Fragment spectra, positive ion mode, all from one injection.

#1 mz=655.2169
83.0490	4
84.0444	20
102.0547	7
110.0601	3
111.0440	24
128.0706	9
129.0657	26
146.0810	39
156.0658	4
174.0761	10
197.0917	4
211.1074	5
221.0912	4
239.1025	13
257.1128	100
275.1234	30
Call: Formula candidates: C25H39N2O18+ (98% of fragment height). If C25H39N2O18+: fragments: 275.1234 C11H19N2O6+, 257.1128 C11H17N2O5+, 239.1025 C11H15N2O4+, 221.0912 C11H13N2O3+, 211.1074 C10H15N2O3+, 197.0917 C9H13N2O3+, 174.0761 C7H12NO4+, 146.0810 C6H12NO3+, 129.0657 C5H9N2O2+, 128.0706 C6H10NO2+, 111.0440 C6H7O2+, 102.0547 C4H8NO2+, 84.0444 C4H6NO+, 83.0490 C5H7O+. Eluted at 2.4 min.

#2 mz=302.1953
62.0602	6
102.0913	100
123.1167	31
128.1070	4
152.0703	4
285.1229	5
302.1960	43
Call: Tentatively CC1(C)CC(OC(=O)CCC(=O)O)CC(C)(C)N1CCO (C15H27NO5, [M+H]+). Eluted at 2.5 min.
Annotated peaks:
- 302.1960: precursor
- 123.1167: C9H15+
- 102.0913: C5H12NO+
- 62.0602: C2H8NO+
Possible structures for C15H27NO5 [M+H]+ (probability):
- CC1(C)CC(OC(=O)CCC(=O)O)CC(C)(C)N1CCO 0.64
- CC1(C)CC(O)CC(C)(C)N1CCOC(=O)CCC(=O)O 0.05
- CCON1C(C)(C)CC(OC(=O)CCC(=O)O)CC1(C)C 0.04
- CC(O)N1C(C)(C)CC(OC(=O)CCC(=O)O)CC1(C)C 0.03
- none of these 0.24

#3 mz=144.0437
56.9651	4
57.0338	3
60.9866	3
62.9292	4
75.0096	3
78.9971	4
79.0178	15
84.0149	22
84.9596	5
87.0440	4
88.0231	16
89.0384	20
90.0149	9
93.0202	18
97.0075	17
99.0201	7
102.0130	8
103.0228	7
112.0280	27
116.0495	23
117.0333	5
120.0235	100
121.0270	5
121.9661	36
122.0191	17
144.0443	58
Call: Best ion formula, uncertain: C9H6NO+. Another ion of the same compound would help confirm this. Much of the strong signal is not assigned to this ion. Eluted at 2.8 min.

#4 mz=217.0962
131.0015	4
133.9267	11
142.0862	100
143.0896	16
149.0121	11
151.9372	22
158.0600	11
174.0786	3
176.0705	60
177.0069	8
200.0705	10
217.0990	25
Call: Ion formula C12H13N2O2+; adduct and structure open. Eluted at 2.8 min.

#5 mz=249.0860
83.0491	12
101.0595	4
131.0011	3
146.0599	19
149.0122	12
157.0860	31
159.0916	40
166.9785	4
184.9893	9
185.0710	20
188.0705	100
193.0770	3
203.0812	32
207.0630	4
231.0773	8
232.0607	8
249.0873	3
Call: Tentatively 2-(carboxyamino)-3-(1H-indol-3-yl)propanoic acid, O=C(O)NC(Cc1c[nH]c2ccccc12)C(=O)O (C12H12N2O4, [M+H]+). Eluted at 2.8 min.
Annotated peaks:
- 249.0873: precursor
- 232.0607: C12H10NO4+ loss of NH3
- 203.0812: C11H11N2O2+ loss of CH2O2
- 188.0705: C11H10NO2+ loss of CH3NO2
- 185.0710: C11H9N2O+ loss of CH2O2 + H2O
- 159.0916: C10H11N2+ loss of C2H2O4
- 146.0599: C9H8NO+
- 101.0595: C5H9O2+
- 83.0491: C5H7O+
Possible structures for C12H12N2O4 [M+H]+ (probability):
- 2-(carboxyamino)-3-(1H-indol-3-yl)propanoic acid, O=C(O)NC(Cc1c[nH]c2ccccc12)C(=O)O 0.64
- none of these 0.36

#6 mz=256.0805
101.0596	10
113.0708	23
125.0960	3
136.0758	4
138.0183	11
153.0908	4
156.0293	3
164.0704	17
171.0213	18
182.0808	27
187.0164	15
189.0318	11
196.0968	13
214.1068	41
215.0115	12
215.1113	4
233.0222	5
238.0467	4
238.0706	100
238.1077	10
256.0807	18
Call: C11H14NO6+; most likely C11H13NO6 as [M+H]+. No structure assigned. Eluted at 2.9 min.
Annotated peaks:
- 256.0807: precursor
- 238.0706: C11H12NO5+ loss of H2O
- 182.0808: C9H12NO3+ loss of C2H2O3
- 164.0704: C9H10NO2+ loss of C2H4O4
- 138.0183: C6H4NO3+
- 101.0596: C5H9O2+

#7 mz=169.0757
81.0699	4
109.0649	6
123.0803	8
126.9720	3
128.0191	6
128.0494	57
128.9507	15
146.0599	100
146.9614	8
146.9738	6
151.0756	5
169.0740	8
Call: Probably not a sample metabolite as such: calcium adduct ion, CaC5H13N4+. Eluted at 2.9 min.

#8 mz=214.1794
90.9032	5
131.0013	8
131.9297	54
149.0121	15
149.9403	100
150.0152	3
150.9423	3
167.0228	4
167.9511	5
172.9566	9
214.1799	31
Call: Best ion formula, uncertain: C12H24NO2+. Another ion of the same compound would help confirm this. Much of the strong signal is not assigned to this ion. Eluted at 3.0 min.

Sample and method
Organism or sample type: Ceratotherium simum
Mass spectrometer: Q Exactive
Material: feces
Method: LC-MS/MS, Q Exactive, DDA
Extract: 50% methanol
Project: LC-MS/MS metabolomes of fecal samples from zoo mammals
Tags: Feces
